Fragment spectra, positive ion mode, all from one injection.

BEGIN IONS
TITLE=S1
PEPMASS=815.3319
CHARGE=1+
281.1001 17 C12H18NaO6+
367.1372 22 C16H24NaO8+
453.1742 24
471.1847 17
539.2107 20
557.2217 12
625.2482 16
711.2853 12
729.2950 9
815.3321 100 C36H56NaO19+ (precursor)
END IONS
[M+Na]+ of C36H56O19, probably CC(O)CC(=O)OC(C)CC(=O)OC(C)CC(=O)OC(C)CC(=O)OC(C)CC(=O)OC(C)CC(=O)OC(C)CC(=O)OC(C)CC(=O)OC(C)CC(=O)O. Likely class: Carboxylic acids and derivatives. RT 401 s.
Structure candidates for C36H56O19 [M+Na]+, most likely first: 0.77 CC(O)CC(=O)OC(C)CC(=O)OC(C)CC(=O)OC(C)CC(=O)OC(C)CC(=O)OC(C)CC(=O)OC(C)CC(=O)OC(C)CC(=O)OC(C)CC(=O)O; 0.23 other

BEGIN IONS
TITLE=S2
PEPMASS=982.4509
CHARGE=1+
155.0706 100 C8H11O3+
156.0741 5
173.0813 8 C8H13O4+
191.0918 3
241.1076 13 C12H17O5+
259.1182 12 C12H19O6+
277.1291 2
327.1449 2
345.1552 8 C16H25O8+
431.1923 2
END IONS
C44H72NO23+; most likely C44H68O23 as [M+NH4]+. No structure assigned. RT 430 s.
Structure candidates for C44H68O23 [M+NH4]+, most likely first: 0.20 CC(O)CC(=O)OC(C)CC(=O)OC(C)CC(=O)OC(C)CC(=O)OC(C)CC(=O)OC(C)CC(=O)OC(C)CC(=O)OC(C)CC(=O)OC(C)CC(=O)OC(C)CC(=O)OC(C)CC(=O)O (in silico); 0.80 other

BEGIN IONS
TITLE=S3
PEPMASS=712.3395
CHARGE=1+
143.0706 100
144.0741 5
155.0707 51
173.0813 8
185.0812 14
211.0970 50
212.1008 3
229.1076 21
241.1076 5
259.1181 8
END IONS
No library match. No formula scored well. Fragments with one fitting formula: 155.0707 C8H11O3+, 143.0706 C7H11O3+. RT 326 s.

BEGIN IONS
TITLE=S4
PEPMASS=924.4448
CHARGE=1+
155.0706 100 C8H11O3+
156.0740 5
173.0813 10 C8H13O4+
191.0918 2
241.1080 13 C12H17O5+
259.1183 11 C12H19O6+
277.1286 3
303.0821 2
345.1560 7 C16H25O8+
431.1915 3
END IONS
Tentative composition C42H70NO21+. RT 419 s.

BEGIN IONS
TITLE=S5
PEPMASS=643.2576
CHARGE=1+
195.0630 6 C8H12NaO4+
281.1001 18 C12H18NaO6+
299.1113 9 C12H20NaO7+
367.1372 28 C16H24NaO8+
385.1481 18
453.1739 19 C20H30NaO10+ loss of C8H14O5
471.1848 14
539.2109 14
557.2214 13
643.2584 100 C28H44NaO15+ (precursor)
END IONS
[M+Na]+ of C28H44O15, probably CC(O)CC(=O)OC(C)CC(=O)OC(C)CC(=O)OC(C)CC(=O)OC(C)CC(=O)OC(C)CC(=O)OC(C)CC(=O)O. Likely class: Carboxylic acids and derivatives. RT 350 s.
Structure candidates for C28H44O15 [M+Na]+, most likely first: 0.79 CC(O)CC(=O)OC(C)CC(=O)OC(C)CC(=O)OC(C)CC(=O)OC(C)CC(=O)OC(C)CC(=O)OC(C)CC(=O)O; 0.21 other

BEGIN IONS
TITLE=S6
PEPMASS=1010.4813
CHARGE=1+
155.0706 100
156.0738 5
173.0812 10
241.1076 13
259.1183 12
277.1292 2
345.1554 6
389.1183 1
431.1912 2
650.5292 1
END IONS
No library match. No formula scored well. Fragments with one fitting formula: 173.0812 C8H13O4+, 155.0706 C8H11O3+. RT 430 s.

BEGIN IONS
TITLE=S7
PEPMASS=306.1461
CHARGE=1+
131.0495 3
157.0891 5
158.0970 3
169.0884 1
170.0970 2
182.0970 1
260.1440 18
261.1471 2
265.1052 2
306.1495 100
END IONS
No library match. No formula scored well. Fragments with one fitting formula: 170.0970 C12H12N+, 158.0970 C11H12N+. RT 429 s.

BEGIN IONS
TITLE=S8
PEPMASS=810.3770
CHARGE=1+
155.0706 100 C8H11O3+
156.0740 5
173.0812 11 C8H13O4+
191.0917 3
241.1076 12 C12H17O5+
259.1183 16 C12H19O6+
260.1216 1
277.1287 3
345.1552 8 C16H25O8+
431.1918 1
END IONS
[M+NH4]+ of C36H56O19, probably CC(O)CC(=O)OC(C)CC(=O)OC(C)CC(=O)OC(C)CC(=O)OC(C)CC(=O)OC(C)CC(=O)OC(C)CC(=O)OC(C)CC(=O)OC(C)CC(=O)O. Likely class: Carboxylic acids and derivatives. RT 401 s.
Structure candidates for C36H56O19 [M+NH4]+, most likely first: 0.75 CC(O)CC(=O)OC(C)CC(=O)OC(C)CC(=O)OC(C)CC(=O)OC(C)CC(=O)OC(C)CC(=O)OC(C)CC(=O)OC(C)CC(=O)OC(C)CC(=O)O; 0.25 other

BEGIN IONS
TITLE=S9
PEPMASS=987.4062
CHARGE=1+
281.1003 13 C12H18NaO6+
367.1377 19
453.1743 26
539.2111 28
557.2210 12 C24H38NaO13+
625.2484 24
643.2581 12
711.2852 16
729.2958 13
987.4069 100 C44H68NaO23+ (precursor)
END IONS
C44H68NaO23+; most likely C44H68O23 as [M+Na]+. No structure assigned. Likely class: Carboxylic acids and derivatives. RT 430 s.
Structure candidates for C44H68O23 [M+Na]+, most likely first: 0.20 CC(O)CC(=O)OC(C)CC(=O)OC(C)CC(=O)OC(C)CC(=O)OC(C)CC(=O)OC(C)CC(=O)OC(C)CC(=O)OC(C)CC(=O)OC(C)CC(=O)OC(C)CC(=O)OC(C)CC(=O)O (in silico); 0.80 other

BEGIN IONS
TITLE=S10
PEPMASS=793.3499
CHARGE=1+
105.0549 1
155.0706 100 C8H11O3+
156.0740 5
173.0812 12 C8H13O4+
191.0917 3
241.1076 8 C12H17O5+
259.1182 11 C12H19O6+
277.1287 2
345.1550 5 C16H25O8+
END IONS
Tentatively CC(O)CC(=O)OC(C)CC(=O)OC(C)CC(=O)OC(C)CC(=O)OC(C)CC(=O)OC(C)CC(=O)OC(C)CC(=O)OC(C)CC(=O)OC(C)CC(=O)O (C36H56O19, [M+H]+). Likely class: Carboxylic acids and derivatives. RT 401 s.
Structure candidates for C36H56O19 [M+H]+, most likely first: 0.67 CC(O)CC(=O)OC(C)CC(=O)OC(C)CC(=O)OC(C)CC(=O)OC(C)CC(=O)OC(C)CC(=O)OC(C)CC(=O)OC(C)CC(=O)OC(C)CC(=O)O; 0.33 other

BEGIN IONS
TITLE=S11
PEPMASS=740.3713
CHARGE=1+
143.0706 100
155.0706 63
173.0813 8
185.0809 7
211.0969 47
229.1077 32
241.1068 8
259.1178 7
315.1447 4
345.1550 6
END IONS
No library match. No formula scored well. Fragments with one fitting formula: 173.0813 C8H13O4+, 155.0706 C8H11O3+, 143.0706 C7H11O3+. RT 325 s.

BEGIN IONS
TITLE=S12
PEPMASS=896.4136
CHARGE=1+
155.0706 100 C8H11O3+
156.0741 4
173.0813 9 C8H13O4+
191.0916 3
241.1076 12 C12H17O5+
259.1182 14 C12H19O6+
277.1288 3
327.1441 2
345.1552 7 C16H25O8+
346.1586 2
END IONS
[M+NH4]+ of C40H62O21, probably CC(O)CC(=O)OC(C)CC(=O)OC(C)CC(=O)OC(C)CC(=O)OC(C)CC(=O)OC(C)CC(=O)OC(C)CC(=O)OC(C)CC(=O)OC(C)CC(=O)OC(C)CC(=O)O. Likely class: Carboxylic acids and derivatives. RT 418 s.
Structure candidates for C40H62O21 [M+NH4]+, most likely first: 0.72 CC(O)CC(=O)OC(C)CC(=O)OC(C)CC(=O)OC(C)CC(=O)OC(C)CC(=O)OC(C)CC(=O)OC(C)CC(=O)OC(C)CC(=O)OC(C)CC(=O)OC(C)CC(=O)O; 0.28 other

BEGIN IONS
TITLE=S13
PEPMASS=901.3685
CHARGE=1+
281.1002 17 C12H18NaO6+
367.1373 20 C16H24NaO8+
453.1744 27
539.2115 24
557.2221 18
625.2485 21
643.2596 14
711.2845 18
797.3219 14
901.3694 100 C40H62NaO21+ (precursor)
END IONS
[M+Na]+ of C40H62O21, probably CC(O)CC(=O)OC(C)CC(=O)OC(C)CC(=O)OC(C)CC(=O)OC(C)CC(=O)OC(C)CC(=O)OC(C)CC(=O)OC(C)CC(=O)OC(C)CC(=O)OC(C)CC(=O)O. Likely class: Carboxylic acids and derivatives. RT 419 s.
Structure candidates for C40H62O21 [M+Na]+, most likely first: 0.75 CC(O)CC(=O)OC(C)CC(=O)OC(C)CC(=O)OC(C)CC(=O)OC(C)CC(=O)OC(C)CC(=O)OC(C)CC(=O)OC(C)CC(=O)OC(C)CC(=O)OC(C)CC(=O)O; 0.25 other

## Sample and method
Species: Bacillus sp. YR335
Mass spectrometer: Q Exactive
Study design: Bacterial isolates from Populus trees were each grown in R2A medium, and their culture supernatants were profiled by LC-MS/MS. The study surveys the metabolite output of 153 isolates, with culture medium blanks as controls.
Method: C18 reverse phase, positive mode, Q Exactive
Medium: R2A
Material: culture supernatant
Strain: Bacillus sp. YR335
Extract: methanol-water (1:1)
Project: Populus trees 153 microbial isolates
